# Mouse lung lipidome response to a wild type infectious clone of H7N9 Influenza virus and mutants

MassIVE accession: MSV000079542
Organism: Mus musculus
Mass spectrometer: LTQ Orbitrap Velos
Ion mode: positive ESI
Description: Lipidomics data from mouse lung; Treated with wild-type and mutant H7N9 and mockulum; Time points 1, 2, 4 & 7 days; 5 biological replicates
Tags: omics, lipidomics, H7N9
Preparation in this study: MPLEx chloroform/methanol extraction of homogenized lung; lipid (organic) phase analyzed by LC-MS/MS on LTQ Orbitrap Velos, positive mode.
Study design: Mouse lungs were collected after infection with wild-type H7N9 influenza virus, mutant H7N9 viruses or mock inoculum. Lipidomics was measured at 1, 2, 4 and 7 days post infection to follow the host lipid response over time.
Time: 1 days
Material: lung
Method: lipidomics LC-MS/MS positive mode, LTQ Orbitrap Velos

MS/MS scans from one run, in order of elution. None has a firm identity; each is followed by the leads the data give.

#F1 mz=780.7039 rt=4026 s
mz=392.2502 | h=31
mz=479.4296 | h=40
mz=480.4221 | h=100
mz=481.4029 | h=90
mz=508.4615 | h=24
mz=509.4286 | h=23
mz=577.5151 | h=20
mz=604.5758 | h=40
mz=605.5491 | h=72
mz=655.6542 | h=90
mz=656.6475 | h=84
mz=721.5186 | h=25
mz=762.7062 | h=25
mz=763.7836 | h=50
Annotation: Ion formula probably C48H94NO6+.

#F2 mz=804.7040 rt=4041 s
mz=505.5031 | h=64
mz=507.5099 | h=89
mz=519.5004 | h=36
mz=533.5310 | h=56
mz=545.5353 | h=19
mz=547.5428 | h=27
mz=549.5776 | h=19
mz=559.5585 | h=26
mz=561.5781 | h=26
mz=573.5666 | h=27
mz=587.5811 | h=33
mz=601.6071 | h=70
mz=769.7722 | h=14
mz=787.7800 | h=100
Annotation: Ion formula probably C50H94NO6+.

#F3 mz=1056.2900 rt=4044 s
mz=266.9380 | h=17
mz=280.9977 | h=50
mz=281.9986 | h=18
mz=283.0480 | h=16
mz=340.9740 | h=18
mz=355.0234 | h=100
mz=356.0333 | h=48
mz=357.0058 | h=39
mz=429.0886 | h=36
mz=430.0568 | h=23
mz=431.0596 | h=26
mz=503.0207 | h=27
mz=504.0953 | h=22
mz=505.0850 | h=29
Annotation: Reads as siloxane background ion. This scan alone may not settle the call.

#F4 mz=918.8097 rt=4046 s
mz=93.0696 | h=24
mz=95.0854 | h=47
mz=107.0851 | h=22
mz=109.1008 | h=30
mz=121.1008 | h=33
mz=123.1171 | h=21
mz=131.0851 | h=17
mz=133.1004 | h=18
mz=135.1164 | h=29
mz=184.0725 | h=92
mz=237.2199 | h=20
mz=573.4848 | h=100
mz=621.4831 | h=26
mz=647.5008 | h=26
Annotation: Small ions: 135.1164 C10H15+, 133.1004 C10H13+, 131.0851 C10H11+, 123.1171 C9H15+, 121.1008 C9H13+, 109.1008 C8H13+, 107.0851 C8H11+, 95.0854 C7H11+, 93.0696 C7H9+. No formula scored well. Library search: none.

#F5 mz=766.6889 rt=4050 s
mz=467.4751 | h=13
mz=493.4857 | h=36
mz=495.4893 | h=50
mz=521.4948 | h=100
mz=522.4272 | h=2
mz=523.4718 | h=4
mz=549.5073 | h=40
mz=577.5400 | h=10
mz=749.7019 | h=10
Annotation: Ion formula C47H92NO6+; adduct and structure open. This scan alone may not settle the call.

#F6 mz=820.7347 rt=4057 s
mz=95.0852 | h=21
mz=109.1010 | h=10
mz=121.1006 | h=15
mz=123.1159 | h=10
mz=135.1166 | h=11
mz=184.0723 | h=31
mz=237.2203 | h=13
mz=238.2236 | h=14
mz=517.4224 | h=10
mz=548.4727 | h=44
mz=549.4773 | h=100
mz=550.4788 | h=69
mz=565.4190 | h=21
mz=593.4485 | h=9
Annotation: Small ions: 135.1166 C10H15+, 123.1159 C9H15+, 121.1006 C9H13+, 109.1010 C8H13+, 95.0852 C7H11+. No formula scored well. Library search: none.

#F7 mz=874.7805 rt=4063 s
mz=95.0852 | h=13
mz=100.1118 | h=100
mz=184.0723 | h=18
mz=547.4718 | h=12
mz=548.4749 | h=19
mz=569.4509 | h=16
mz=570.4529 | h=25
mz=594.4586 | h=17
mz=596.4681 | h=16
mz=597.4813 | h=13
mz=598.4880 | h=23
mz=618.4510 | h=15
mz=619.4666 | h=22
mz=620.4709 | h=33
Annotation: Ion formula probably C55H104NO6+.

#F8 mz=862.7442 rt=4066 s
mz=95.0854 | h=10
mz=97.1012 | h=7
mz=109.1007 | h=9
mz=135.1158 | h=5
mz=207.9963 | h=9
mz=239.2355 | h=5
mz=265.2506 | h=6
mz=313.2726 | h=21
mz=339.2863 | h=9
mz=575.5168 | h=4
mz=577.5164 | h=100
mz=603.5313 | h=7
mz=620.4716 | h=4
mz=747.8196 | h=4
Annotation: Ion formula probably C53H100NO7+.
Peaks:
  603.5313 = C39H71O4+
  577.5164 = C37H69O4+
  313.2726 = C19H37O3+
  265.2506 = C18H33O+
  239.2355 = C16H31O+
  135.1158 = C10H15+
  109.1007 = C8H13+
  97.1012 = C7H13+
  95.0854 = C7H11+

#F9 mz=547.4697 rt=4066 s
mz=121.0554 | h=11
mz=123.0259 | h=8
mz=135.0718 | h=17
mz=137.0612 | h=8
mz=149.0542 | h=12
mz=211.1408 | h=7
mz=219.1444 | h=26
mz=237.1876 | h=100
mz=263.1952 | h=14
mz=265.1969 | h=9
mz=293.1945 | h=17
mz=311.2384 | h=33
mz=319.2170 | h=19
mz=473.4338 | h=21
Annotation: Ion formula C35H63O4+; adduct and structure open. This scan alone may not settle the call. Some main peaks are unassigned, so the spectrum may be mixed.

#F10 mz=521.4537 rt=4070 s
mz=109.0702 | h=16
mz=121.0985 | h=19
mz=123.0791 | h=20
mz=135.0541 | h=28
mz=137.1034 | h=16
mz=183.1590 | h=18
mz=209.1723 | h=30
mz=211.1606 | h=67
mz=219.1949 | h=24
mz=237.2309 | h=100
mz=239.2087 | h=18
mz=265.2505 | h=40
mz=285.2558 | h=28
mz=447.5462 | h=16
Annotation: Ion formula probably C33H61O4+.

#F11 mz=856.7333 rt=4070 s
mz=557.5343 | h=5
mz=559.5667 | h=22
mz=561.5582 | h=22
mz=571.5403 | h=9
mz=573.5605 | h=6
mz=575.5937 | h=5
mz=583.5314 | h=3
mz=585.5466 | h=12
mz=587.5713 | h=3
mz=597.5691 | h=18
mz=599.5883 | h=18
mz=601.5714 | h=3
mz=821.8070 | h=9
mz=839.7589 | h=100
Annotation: Ion formula probably C54H98NO6+. Some main peaks are unassigned, so the spectrum may be mixed.

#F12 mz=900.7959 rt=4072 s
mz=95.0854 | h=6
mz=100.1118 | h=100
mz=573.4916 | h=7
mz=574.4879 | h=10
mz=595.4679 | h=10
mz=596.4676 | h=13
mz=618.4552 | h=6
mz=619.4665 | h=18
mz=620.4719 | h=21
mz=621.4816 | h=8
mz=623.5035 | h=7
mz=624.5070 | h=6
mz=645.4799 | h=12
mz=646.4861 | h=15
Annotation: Ion formula probably C57H106NO6+.
Peaks:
  95.0854 = C7H11+

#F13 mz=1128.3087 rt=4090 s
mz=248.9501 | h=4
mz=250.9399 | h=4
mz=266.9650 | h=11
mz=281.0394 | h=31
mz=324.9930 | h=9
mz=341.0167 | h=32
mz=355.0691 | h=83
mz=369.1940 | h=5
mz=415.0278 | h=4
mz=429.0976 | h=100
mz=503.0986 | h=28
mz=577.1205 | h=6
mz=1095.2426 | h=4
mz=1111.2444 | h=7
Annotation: Reads as siloxane background ion. This scan alone may not settle the call.

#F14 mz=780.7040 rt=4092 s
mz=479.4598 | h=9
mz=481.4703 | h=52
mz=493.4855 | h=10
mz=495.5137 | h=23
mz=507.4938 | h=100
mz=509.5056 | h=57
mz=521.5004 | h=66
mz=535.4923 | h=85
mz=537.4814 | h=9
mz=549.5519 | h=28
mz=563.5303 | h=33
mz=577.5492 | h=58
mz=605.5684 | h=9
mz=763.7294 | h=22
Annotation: Ion formula probably C48H94NO6+.

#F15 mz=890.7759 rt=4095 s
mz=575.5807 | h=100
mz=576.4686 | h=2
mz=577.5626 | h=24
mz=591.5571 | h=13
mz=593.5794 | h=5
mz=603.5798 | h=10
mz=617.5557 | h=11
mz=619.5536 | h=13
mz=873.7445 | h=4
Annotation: Ion formula C55H104NO7+; adduct and structure open. This scan alone may not settle the call.

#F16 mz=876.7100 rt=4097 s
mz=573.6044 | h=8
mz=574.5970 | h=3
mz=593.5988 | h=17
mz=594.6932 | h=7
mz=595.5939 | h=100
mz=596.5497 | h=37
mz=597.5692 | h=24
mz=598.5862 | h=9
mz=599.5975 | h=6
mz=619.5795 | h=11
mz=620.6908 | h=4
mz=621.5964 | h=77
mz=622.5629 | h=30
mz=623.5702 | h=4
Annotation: Ion formula probably C55H96NaO6+. The selected precursor is its M+1 isotope peak.

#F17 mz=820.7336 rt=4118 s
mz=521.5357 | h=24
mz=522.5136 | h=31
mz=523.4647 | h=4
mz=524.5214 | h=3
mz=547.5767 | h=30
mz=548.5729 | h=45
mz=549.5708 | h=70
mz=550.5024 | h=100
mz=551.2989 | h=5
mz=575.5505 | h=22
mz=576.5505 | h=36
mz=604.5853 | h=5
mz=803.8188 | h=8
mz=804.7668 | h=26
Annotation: Ion formula probably C51H98NO6+.

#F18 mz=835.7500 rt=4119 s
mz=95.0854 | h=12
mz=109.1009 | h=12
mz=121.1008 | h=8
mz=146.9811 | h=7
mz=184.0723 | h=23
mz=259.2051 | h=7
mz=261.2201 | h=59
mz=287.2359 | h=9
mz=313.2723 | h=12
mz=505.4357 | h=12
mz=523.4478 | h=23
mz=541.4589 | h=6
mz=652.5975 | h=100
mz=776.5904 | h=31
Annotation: Small ions: 121.1008 C9H13+, 109.1009 C8H13+, 95.0854 C7H11+. No formula scored well. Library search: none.

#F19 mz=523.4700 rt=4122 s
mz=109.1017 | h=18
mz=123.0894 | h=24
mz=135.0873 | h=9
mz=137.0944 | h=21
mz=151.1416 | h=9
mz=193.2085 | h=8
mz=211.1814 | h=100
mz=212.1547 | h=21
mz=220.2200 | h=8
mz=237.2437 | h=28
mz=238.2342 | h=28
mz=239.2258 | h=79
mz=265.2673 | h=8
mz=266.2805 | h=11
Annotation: Ion formula C33H63O4+; adduct and structure open. This scan alone may not settle the call.

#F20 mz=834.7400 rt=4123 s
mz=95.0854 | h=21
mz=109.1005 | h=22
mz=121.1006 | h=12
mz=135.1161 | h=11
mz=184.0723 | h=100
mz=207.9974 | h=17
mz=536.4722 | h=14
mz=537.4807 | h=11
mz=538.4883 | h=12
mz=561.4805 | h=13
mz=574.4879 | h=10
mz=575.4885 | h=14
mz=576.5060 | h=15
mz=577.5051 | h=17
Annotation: Small ions: 135.1161 C10H15+, 121.1006 C9H13+, 109.1005 C8H13+, 95.0854 C7H11+. No formula scored well. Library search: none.

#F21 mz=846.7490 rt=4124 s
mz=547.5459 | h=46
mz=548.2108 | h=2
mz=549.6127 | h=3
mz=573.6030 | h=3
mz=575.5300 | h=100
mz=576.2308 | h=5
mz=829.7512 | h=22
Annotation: Ion formula C53H100NO6+; adduct and structure open. This scan alone may not settle the call.

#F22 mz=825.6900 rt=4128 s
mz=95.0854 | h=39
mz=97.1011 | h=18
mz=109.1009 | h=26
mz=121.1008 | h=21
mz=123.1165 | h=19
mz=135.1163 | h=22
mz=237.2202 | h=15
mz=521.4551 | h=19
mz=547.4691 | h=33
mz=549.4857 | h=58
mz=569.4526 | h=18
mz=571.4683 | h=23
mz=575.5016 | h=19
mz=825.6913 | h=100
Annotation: Ion C51H94NaO6+, likely [M+Na]+ of C51H94O6; structure open. Class: Glycerolipids.
Peaks:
  825.6913 = C51H94NaO6+ (precursor)
  569.4526 = C35H62NaO4+
  237.2202 = C16H29O+
  135.1163 = C10H15+
  123.1165 = C9H15+
  121.1008 = C9H13+
  109.1009 = C8H13+
  97.1011 = C7H13+
  95.0854 = C7H11+

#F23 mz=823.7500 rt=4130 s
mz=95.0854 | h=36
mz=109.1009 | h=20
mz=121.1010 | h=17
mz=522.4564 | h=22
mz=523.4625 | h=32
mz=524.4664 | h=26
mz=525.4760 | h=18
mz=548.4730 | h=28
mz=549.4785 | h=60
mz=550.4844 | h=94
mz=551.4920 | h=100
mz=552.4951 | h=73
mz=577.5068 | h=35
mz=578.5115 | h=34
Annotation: Ion formula C51H100NO6+; adduct and structure open. Class: Glycerolipids. The selected precursor is its M+1 isotope peak.

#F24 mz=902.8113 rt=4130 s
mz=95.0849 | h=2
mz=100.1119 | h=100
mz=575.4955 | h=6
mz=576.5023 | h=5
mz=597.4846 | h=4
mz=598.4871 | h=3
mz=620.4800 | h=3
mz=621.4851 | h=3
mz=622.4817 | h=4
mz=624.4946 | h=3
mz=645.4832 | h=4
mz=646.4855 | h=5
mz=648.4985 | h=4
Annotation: Ion formula probably C57H108NO6+.

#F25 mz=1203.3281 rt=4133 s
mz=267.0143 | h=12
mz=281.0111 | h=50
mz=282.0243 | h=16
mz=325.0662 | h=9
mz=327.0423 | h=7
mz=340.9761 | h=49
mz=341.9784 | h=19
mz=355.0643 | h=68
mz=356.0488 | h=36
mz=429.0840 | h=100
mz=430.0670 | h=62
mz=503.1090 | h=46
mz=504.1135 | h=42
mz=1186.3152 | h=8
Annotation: Reads as siloxane background ion. This scan alone may not settle the call.

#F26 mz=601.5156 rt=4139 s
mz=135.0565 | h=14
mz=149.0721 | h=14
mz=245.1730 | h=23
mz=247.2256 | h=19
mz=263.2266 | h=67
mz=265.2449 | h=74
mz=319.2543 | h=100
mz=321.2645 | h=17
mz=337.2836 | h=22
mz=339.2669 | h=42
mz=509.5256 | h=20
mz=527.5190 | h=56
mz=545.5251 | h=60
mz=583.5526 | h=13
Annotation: Ion formula probably C39H69O4+. This scan alone may not settle the call. Some main peaks are unassigned, so the spectrum may be mixed.

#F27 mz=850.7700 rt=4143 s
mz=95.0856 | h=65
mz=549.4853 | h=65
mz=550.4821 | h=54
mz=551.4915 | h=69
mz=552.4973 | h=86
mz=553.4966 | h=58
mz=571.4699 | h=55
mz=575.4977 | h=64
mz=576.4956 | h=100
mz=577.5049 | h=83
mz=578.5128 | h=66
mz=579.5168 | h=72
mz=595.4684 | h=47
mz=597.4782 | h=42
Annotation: Small ions: 95.0856 C7H11+. No formula scored well. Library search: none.

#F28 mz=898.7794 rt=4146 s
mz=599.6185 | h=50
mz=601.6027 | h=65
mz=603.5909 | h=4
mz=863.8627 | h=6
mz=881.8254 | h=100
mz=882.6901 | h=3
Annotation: Ion formula probably C57H104NO6+. This scan alone may not settle the call.

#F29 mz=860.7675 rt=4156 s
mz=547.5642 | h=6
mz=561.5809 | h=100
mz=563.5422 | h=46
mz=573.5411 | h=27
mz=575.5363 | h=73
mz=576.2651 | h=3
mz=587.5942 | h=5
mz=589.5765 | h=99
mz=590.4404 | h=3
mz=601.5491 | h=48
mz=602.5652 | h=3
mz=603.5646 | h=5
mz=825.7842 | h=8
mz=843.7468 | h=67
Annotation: Ion formula probably C54H102NO6+.
Peaks:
  575.5363 = C38H71O3+
  573.5411 = C35H73O5+
